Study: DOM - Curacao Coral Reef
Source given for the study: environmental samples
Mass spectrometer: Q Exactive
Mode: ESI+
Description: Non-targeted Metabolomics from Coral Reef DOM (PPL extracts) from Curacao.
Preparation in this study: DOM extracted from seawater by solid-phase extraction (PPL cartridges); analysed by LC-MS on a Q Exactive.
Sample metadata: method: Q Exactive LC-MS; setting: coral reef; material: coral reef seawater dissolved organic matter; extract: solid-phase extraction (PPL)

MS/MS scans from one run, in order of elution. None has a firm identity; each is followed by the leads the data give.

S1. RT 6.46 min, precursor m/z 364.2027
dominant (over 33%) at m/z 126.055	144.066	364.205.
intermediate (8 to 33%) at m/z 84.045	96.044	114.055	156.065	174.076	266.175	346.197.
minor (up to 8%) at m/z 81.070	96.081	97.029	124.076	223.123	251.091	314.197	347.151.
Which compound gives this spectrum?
Low-mass fragments fit 156.065 C7H10NO3+, 144.066 C6H10NO3+, 126.055 C6H8NO2+, 124.076 C7H10NO+, 114.055 C5H8NO2+, 97.029 C5H5O2+, 96.081 C6H10N+, 96.044 C5H6NO+, 84.045 C4H6NO+, 81.070 C6H9+. Possible markers: 84.045 (glutamate or glutamine fragment). No formula scored well. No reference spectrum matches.

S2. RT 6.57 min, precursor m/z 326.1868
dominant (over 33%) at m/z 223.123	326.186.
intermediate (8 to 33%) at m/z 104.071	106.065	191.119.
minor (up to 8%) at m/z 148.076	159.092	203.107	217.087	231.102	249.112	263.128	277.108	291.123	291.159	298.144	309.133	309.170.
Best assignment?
Likely formula C19H23N3O2 ([M+H]+, ion C19H24N3O2+). Estimated probability 0.85.
Peaks:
104.071 C4H10NO2+
106.065 C7H8N+
159.092 C10H11N2+
191.119 C11H15N2O+
223.123 C15H15N2+
326.186 C19H24N3O2+ (precursor)
Ranked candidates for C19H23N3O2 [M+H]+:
Ergonovine, CC(CO)NC(=O)C1C=C2c3cccc4[nH]cc(c34)CC2N(C)C1: 24%
something else: 76%

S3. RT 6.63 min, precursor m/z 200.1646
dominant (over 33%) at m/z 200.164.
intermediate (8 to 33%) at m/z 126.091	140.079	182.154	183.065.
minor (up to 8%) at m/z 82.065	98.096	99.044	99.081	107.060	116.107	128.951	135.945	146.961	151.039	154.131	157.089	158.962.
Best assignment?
Likely formula C11H21NO2 ([M+H]+, ion C11H22NO2+).

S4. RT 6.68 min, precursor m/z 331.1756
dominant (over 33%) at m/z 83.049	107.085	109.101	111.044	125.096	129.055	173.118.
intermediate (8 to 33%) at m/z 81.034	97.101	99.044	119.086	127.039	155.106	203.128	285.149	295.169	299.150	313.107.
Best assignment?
Ion formula probably C16H27O7+. Estimated probability 0.72.
Peaks:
81.034 C5H5O+
83.049 C5H7O+
97.101 C7H13+
99.044 C5H7O2+
107.085 C8H11+
109.101 C8H13+
111.044 C6H7O2+
119.086 C9H11+
125.096 C8H13O+
127.039 C6H7O3+
129.055 C6H9O3+
155.106 C9H15O2+
173.118 C9H17O3+
203.128 C10H19O4+
299.150 C15H23O6+

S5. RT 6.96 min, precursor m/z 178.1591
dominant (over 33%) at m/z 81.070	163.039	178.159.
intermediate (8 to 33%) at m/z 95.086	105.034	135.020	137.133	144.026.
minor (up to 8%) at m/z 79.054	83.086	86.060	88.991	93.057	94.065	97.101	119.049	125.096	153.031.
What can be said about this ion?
Ion formula probably C12H20N+. Estimated probability 0.89.
Peaks:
81.070 C6H9+
95.086 C7H11+
97.101 C7H13+
137.133 C10H17+
178.159 C12H20N+ (precursor)

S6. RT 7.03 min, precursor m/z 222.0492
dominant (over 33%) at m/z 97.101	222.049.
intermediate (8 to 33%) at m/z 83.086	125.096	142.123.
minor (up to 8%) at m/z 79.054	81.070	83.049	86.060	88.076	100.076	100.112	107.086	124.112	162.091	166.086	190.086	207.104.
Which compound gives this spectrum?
Tentatively 8-bromooctanamide, NC(=O)CCCCCCCBr (C8H16BrNO, [M+H]+). Estimated probability 0.51.
Peaks:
79.054 C6H7+
81.070 C6H9+
83.086 C6H11+
86.060 C4H8NO+
88.076 C4H10NO+
97.101 C7H13+
100.076 C5H10NO+
100.112 C6H14N+
107.086 C8H11+
142.123 C8H16NO+
222.049 C8H17BrNO+ (precursor)
Ranked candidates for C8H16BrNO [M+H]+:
8-bromooctanamide, NC(=O)CCCCCCCBr: 51%
something else: 49%

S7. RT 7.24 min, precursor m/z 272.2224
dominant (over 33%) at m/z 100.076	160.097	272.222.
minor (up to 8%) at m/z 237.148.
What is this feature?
Likely formula C15H29NO3 ([M+H]+, ion C15H30NO3+). A better scan would help confirm this. Estimated probability 0.87.
Peaks:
100.076 C5H10NO+
160.097 C7H14NO3+
272.222 C15H30NO3+ (precursor)

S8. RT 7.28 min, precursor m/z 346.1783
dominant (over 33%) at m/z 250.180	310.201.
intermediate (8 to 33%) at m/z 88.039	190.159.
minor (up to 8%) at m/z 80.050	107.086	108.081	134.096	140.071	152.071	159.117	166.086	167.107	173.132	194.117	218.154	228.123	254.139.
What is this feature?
Likely formula C17H28ClNO4 ([M+H]+, ion C17H29ClNO4+). Estimated probability 0.82.
Peaks:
80.050 C5H6N+
88.039 C3H6NO2+
140.071 C7H10NO2+
190.159 C13H20N+
194.117 C11H16NO2+
250.180 C15H24NO2+
310.201 C17H28NO4+

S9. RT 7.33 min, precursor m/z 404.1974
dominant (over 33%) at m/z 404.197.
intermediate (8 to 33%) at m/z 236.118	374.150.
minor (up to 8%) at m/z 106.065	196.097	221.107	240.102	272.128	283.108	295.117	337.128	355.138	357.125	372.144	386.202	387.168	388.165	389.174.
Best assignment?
Likely formula C24H25N3O3 ([M+H]+, ion C24H26N3O3+). Estimated probability 0.73.
Peaks:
106.065 C7H8N+
196.097 C10H14NO3+
221.107 C15H13N2+
236.118 C15H14N3+
240.102 C15H14NO2+
272.128 C16H18NO3+
283.108 C16H15N2O3+
374.150 C22H20N3O3+
388.165 C23H22N3O3+
389.174 C23H23N3O3+•
404.197 C24H26N3O3+ (precursor)

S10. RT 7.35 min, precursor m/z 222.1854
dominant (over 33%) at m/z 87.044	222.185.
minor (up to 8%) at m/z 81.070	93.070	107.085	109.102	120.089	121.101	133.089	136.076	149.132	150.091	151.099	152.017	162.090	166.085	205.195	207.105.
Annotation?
Ion formula probably C14H24NO+.

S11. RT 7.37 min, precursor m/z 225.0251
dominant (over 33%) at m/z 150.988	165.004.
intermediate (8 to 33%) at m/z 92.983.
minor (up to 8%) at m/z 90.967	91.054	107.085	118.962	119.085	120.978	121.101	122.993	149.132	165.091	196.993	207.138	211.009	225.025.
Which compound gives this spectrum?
Ion formula probably C7H13O4S2+. Estimated probability 0.67.
Peaks:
92.983 C2H5S2+
118.962 C3H3OS2+
122.993 C3H7OS2+
150.988 C4H7O2S2+
165.004 C5H9O2S2+
196.993 C5H9O4S2+
211.009 C6H11O4S2+
225.025 C7H13O4S2+ (precursor)

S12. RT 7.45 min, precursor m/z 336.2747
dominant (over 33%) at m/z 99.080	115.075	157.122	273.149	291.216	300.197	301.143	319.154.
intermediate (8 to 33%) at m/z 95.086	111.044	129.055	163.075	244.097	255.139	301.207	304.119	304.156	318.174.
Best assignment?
Ion formula probably C17H38NO5+. Estimated probability 0.54.
Peaks:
95.086 C7H11+
99.080 C6H11O+
111.044 C6H7O2+
115.075 C6H11O2+
129.055 C6H9O3+
157.122 C9H17O2+
291.216 C15H31O5+

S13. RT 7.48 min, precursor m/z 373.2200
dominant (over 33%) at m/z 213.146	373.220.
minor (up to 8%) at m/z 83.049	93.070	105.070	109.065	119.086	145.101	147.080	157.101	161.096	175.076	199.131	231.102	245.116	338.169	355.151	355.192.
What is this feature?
Ranked ion formulas (unconfirmed): C17H34NaO7+ (score 0.19, explains 72%). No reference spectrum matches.

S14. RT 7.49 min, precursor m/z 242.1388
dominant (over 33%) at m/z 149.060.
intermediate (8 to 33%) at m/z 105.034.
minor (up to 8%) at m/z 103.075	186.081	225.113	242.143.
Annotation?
Tentatively 2-(2-methoxyethoxy)ethyl benzoate, COCCOCCOC(=O)c1ccccc1 (C12H16O4, [M+NH4]+). Estimated probability 0.69.
Peaks:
105.034 C7H5O+
149.060 C9H9O2+
Ranked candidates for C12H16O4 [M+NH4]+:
2-(2-methoxyethoxy)ethyl benzoate, COCCOCCOC(=O)c1ccccc1: 69%
something else: 31%

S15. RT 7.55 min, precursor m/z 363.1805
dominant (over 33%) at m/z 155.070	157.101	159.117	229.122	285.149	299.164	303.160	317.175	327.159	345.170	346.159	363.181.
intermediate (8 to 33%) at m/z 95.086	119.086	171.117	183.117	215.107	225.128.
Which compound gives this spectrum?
Likely formula C20H26O6 ([M+H]+, ion C20H27O6+). Estimated probability 0.83.
Peaks:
95.086 C7H11+
119.086 C9H11+
155.070 C8H11O3+
157.101 C12H13+
159.117 C12H15+
171.117 C13H15+
183.117 C14H15+
215.107 C14H15O2+
225.128 C16H17O+
229.122 C15H17O2+
285.149 C18H21O3+
299.164 C19H23O3+
303.160 C18H23O4+
317.175 C19H25O4+
327.159 C20H23O4+
345.170 C20H25O5+
363.181 C20H27O6+ (precursor)

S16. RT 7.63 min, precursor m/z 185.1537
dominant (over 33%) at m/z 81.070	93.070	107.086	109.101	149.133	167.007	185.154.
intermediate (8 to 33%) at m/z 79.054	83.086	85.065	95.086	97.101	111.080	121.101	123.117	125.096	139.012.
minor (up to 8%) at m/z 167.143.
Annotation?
Likely formula C11H20O2 ([M+H]+, ion C11H21O2+). Estimated probability 0.88.
Peaks:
79.054 C6H7+
81.070 C6H9+
83.086 C6H11+
85.065 C5H9O+
93.070 C7H9+
95.086 C7H11+
97.101 C7H13+
107.086 C8H11+
109.101 C8H13+
111.080 C7H11O+
121.101 C9H13+
123.117 C9H15+
125.096 C8H13O+
149.133 C11H17+
167.143 C11H19O+
185.154 C11H21O2+ (precursor)

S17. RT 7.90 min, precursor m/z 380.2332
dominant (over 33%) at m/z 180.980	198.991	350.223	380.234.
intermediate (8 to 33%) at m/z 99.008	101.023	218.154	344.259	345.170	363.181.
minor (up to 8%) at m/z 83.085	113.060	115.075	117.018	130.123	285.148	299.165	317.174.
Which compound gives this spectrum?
Losses from the precursor: CH2O to 350.223. Low-mass fragments fit 130.123 C7H16NO+, 117.018 C4H5O4+, 115.075 C6H11O2+, 113.060 C6H9O2+, 101.023 C4H5O3+, 99.008 C4H3O3+, 83.085 C6H11+. No formula scored well. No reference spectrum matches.

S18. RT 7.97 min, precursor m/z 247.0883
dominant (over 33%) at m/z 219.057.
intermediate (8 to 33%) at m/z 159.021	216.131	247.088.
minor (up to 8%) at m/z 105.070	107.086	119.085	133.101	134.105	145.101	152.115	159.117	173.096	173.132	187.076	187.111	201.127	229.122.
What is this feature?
Losses from the precursor: C2H4 to 219.057. Ranked ion formulas (unconfirmed): C14H16O2P+ (score 0.38, explains 61%). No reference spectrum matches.

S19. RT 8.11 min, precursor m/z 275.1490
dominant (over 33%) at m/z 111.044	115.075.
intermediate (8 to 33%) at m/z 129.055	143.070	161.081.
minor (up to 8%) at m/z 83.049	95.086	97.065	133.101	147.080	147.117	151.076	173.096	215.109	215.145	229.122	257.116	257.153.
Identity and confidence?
Likely formula C13H22O6 ([M+H]+, ion C13H23O6+). Estimated probability 0.78.
Peaks:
83.049 C5H7O+
97.065 C6H9O+
111.044 C6H7O2+
115.075 C6H11O2+
129.055 C6H9O3+
143.070 C7H11O3+
161.081 C7H13O4+

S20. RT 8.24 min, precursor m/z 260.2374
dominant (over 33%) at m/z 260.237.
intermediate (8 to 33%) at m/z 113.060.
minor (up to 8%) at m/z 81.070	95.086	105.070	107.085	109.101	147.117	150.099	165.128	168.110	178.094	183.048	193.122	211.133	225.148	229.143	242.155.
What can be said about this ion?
Low-mass fragments fit 147.117 C11H15+, 105.070 C8H9+, 95.086 C7H11+. No formula scored well. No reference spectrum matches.

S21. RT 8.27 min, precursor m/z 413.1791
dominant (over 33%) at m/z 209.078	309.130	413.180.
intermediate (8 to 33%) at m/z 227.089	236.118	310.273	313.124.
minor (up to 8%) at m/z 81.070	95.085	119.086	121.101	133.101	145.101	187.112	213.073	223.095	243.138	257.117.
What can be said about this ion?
Likely formula C18H30O9 ([M+Na]+, ion C18H30NaO9+). Estimated probability 0.90.
Peaks:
81.070 C6H9+
95.085 C7H11+
119.086 C9H11+
121.101 C9H13+
133.101 C10H13+
145.101 C11H13+
187.112 C13H15O+
209.078 C9H14NaO4+
213.073 C8H14NaO5+
223.095 C10H16NaO4+
227.089 C9H16NaO5+
243.138 C16H19O2+
257.117 C16H17O3+
309.130 C14H22NaO6+
413.180 C18H30NaO9+ (precursor)

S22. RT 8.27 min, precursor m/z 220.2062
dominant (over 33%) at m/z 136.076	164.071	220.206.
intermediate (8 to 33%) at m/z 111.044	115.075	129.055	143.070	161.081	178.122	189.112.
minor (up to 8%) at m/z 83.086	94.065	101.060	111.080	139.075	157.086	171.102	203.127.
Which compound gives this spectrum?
Low-mass fragments fit 94.065 C6H8N+, 83.086 C6H11+. No formula scored well. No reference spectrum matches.

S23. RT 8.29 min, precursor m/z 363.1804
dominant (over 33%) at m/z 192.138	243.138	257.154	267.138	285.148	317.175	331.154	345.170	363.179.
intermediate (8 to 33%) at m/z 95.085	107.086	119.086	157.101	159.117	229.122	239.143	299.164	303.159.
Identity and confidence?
Likely formula C20H26O6 ([M+H]+, ion C20H27O6+). Estimated probability 0.71.
Peaks:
95.085 C7H11+
107.086 C8H11+
119.086 C9H11+
157.101 C12H13+
159.117 C12H15+
229.122 C15H17O2+
239.143 C17H19O+
243.138 C16H19O2+
257.154 C17H21O2+
267.138 C18H19O2+
285.148 C18H21O3+
299.164 C19H23O3+
303.159 C18H23O4+
317.175 C19H25O4+
331.154 C19H23O5+
345.170 C20H25O5+
363.179 C20H27O6+ (precursor)

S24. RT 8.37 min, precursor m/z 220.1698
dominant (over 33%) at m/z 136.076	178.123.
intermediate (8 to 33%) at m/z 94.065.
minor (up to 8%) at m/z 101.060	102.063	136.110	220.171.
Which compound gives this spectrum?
Likely N-[2,6-di(propan-2-yl)phenyl]acetamide, CC(=O)Nc1c(C(C)C)cccc1C(C)C (C14H21NO, [M+H]+). Estimated probability 0.77.
Peaks:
94.065 C6H8N+
136.076 C8H10NO+
178.123 C11H16NO+
220.171 C14H22NO+ (precursor)
Ranked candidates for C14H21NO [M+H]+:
N-[2,6-di(propan-2-yl)phenyl]acetamide, CC(=O)Nc1c(C(C)C)cccc1C(C)C: 77%
something else: 23%

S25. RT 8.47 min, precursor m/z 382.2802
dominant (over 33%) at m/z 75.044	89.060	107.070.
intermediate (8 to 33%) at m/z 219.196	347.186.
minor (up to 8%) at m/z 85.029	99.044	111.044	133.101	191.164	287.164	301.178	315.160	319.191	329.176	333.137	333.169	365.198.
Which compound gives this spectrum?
Ion formula probably C18H40NO7+. Estimated probability 0.81.
Peaks:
75.044 C3H7O2+
85.029 C4H5O2+
89.060 C4H9O2+
107.070 C4H11O3+
111.044 C6H7O2+
219.196 C12H27O3+
